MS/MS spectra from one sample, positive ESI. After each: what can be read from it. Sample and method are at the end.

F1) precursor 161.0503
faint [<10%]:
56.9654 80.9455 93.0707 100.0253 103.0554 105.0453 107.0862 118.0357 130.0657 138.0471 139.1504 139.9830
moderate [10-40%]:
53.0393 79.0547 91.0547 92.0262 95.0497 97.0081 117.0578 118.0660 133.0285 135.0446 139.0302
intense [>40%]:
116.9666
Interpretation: No annotation. Elutes at 522 s.

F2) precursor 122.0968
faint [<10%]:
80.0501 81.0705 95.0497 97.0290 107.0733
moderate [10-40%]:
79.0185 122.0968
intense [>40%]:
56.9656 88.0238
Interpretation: Composition C8H12N+; not identified further. A better scan would help confirm this. Much of the strong signal is not assigned to this ion. Elutes at 543 s.

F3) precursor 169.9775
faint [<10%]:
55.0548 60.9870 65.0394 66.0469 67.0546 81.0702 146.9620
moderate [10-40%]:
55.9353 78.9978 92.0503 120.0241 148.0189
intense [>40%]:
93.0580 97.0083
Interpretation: No confident match or formula. Elutes at 550 s.

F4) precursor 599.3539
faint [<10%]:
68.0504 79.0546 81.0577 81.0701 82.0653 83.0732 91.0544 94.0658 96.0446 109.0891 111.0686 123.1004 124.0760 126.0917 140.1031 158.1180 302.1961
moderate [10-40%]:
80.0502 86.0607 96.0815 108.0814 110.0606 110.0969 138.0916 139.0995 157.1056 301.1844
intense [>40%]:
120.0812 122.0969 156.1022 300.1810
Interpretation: Tentatively Rinderine, CC(C)C(O)(C(=O)OCC1=CCN2CCC(O)C12)C(C)O or a related isomer (C15H25NO5, [2M+H]+). This ion alone may not settle the call. Elutes at 554 s.
Assigned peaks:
  68.0504 C4H6N+
  80.0502 C5H6N+
  86.0607 C4H8NO+
  94.0658 C6H8N+
  96.0815 C6H10N+
  108.0814 C7H10N+
  110.0606 C6H8NO+
  110.0969 C7H12N+
  120.0812 C8H10N+
  122.0969 C8H12N+
  124.0760 C7H10NO+
  126.0917 C7H12NO+
  138.0916 C8H12NO+
  156.1022 C8H14NO2+
  158.1180 C8H16NO2+
  300.1810 C15H26NO5+
  302.1961 C15H28NO5+

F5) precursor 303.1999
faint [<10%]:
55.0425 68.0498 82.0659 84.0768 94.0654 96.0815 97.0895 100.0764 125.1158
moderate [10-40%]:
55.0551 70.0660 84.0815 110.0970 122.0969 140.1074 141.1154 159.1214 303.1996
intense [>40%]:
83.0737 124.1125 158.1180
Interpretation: Small ions: 96.0815 C6H10N+, 68.0498 C4H6N+. Elutes at 538 s.

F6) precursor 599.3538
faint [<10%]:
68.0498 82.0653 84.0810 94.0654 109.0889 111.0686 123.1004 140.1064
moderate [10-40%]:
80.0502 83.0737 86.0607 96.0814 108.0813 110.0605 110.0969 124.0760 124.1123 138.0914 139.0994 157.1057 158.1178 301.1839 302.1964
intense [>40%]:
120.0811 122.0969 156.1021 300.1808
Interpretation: Ion C30H51N2O10+, likely [2M+H]+ of C15H25NO5; structure open. Likely class: Pyrrolizidines. This ion alone may not settle the call. Elutes at 534 s.
Assigned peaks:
  68.0498 C4H6N+
  80.0502 C5H6N+
  82.0653 C5H8N+
  84.0810 C5H10N+
  86.0607 C4H8NO+
  94.0654 C6H8N+
  96.0814 C6H10N+
  108.0813 C7H10N+
  110.0605 C6H8NO+
  110.0969 C7H12N+
  120.0811 C8H10N+
  122.0969 C8H12N+
  124.0760 C7H10NO+
  124.1123 C8H14N+
  138.0914 C8H12NO+
  140.1064 C8H14NO+
  156.1021 C8H14NO2+
  158.1178 C8H16NO2+
  300.1808 C15H26NO5+
  302.1964 C15H28NO5+

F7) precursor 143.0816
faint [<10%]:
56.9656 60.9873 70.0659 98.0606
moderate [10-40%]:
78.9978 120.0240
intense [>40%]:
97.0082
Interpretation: Ion formula probably C6H11N2O2+. Much of the strong signal is not assigned to this ion. Elutes at 530 s.

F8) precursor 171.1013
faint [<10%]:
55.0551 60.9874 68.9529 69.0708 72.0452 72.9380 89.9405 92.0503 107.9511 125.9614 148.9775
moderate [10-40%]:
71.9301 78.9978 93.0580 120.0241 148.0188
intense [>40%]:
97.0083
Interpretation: Ion formula probably C9H15O3+. This spectrum alone may not be enough to confirm it. Much of the strong signal is not assigned to this ion. Elutes at 533 s.

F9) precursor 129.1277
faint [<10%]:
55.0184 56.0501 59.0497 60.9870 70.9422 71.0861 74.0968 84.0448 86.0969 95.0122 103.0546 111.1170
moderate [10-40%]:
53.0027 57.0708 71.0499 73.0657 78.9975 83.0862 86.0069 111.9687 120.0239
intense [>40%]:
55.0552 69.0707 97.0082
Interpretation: Ion C8H17O+, likely [M+H]+ of C8H16O; structure open. Likely class: Organooxygen compounds. Elutes at 528 s.
Assigned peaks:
  55.0552 C4H7+ (C4H10O lost)
  57.0708 C4H9+ (C4H8O lost)
  59.0497 C3H7O+ (C5H10 lost)
  69.0707 C5H9+ (C3H8O lost)
  71.0499 C4H7O+ (C4H10 lost)
  73.0657 C4H9O+ (C4H8 lost)
  83.0862 C6H11+ (C2H6O lost)
  111.1170 C8H15+ (H2O lost)
Structure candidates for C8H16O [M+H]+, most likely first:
  CC(C)=CCCC(C)O: 0.15
  2-Ethylhexanal, CCCCC(C=O)CC: 0.11
  1-Octen-3-ol, C=CC(O)CCCCC: 0.11
  3,5-dimethylhex-1-en-3-ol, C=CC(C)(O)CC(C)C: 0.05
  none of these: 0.58

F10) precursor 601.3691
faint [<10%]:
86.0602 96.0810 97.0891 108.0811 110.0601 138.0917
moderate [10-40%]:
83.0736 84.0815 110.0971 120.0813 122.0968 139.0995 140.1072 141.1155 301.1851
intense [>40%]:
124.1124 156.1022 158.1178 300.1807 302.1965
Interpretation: Small ions: 158.1178 C8H16NO2+, 156.1022 C8H14NO2+, 140.1072 C8H14NO+, 138.0917 C8H12NO+, 124.1124 C8H14N+, 122.0968 C8H12N+, 120.0813 C8H10N+, 110.0971 C7H12N+, 110.0601 C6H8NO+, 108.0811 C7H10N+, 96.0810 C6H10N+, 86.0602 C4H8NO+, 84.0815 C5H10N+. Ranked ion formulas (unconfirmed): C30H53N2O10+ 0.40. Elutes at 532 s.

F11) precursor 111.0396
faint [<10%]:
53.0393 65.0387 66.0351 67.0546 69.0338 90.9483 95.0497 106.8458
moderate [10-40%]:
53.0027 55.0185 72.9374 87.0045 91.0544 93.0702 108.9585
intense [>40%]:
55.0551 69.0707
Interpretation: No confident match or formula. Elutes at 530 s.

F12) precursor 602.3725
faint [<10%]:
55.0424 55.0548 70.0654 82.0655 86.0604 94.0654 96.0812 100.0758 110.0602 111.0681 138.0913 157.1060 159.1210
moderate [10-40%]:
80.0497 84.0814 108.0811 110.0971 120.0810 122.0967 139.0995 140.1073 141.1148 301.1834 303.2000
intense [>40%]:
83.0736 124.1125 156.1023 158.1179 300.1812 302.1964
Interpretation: Small ions: 158.1179 C8H16NO2+, 156.1023 C8H14NO2+, 140.1073 C8H14NO+, 124.1125 C8H14N+, 122.0967 C8H12N+, 120.0810 C8H10N+, 110.0971 C7H12N+, 110.0602 C6H8NO+, 108.0811 C7H10N+, 96.0812 C6H10N+, 86.0604 C4H8NO+, 84.0814 C5H10N+, 82.0655 C5H8N+, 80.0497 C5H6N+, 55.0548 C4H7+. Ranked ion formulas (unconfirmed): C31H56NO8S+ 0.10. Elutes at 534 s.

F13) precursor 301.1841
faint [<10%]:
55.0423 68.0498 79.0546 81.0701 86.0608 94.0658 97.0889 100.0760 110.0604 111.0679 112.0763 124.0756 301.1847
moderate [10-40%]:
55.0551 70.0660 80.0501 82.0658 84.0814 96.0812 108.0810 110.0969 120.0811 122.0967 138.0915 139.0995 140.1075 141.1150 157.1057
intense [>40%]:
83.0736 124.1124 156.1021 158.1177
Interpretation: Composition C15H26NO5+; not identified further. The selected precursor is its M+1 isotope peak. Elutes at 542 s.

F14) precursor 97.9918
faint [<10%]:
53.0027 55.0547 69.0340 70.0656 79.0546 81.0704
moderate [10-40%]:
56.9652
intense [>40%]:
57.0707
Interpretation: No confident match or formula. Elutes at 553 s.

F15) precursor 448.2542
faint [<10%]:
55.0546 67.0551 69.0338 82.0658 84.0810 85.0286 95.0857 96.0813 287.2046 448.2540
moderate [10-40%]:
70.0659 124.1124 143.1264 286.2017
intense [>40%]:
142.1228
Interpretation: Ion formula probably C21H38NO9+. This spectrum alone may not be enough to confirm it. Elutes at 548 s.
Assigned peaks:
  67.0551 C5H7+
  95.0857 C7H11+
  286.2017 C15H28NO4+ (C6H10O5 lost)
  448.2540 C21H38NO9+ (precursor)

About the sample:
Instrument: Thermo-Fisher Q-Orbitrap MS/MS
Preparation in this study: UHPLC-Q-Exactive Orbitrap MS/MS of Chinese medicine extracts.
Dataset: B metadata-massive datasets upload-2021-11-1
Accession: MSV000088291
